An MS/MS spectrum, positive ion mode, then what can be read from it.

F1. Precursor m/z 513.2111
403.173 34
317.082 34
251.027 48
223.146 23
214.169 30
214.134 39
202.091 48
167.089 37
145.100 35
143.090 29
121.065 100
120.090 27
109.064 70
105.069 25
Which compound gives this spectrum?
Low-mass fragments fit 145.100 C11H13+, 105.069 C8H9+. No formula scored well. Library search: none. RT 425 s.

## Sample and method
Source: Oldenlandia diffusa
Mass spectrometer: 6545 Q-TOF LC/MS
Preparation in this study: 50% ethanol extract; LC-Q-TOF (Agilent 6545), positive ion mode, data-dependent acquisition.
Sample metadata: material: herbal medicine (traditional Chinese medicine) extract; extract: 50% ethanol
Study: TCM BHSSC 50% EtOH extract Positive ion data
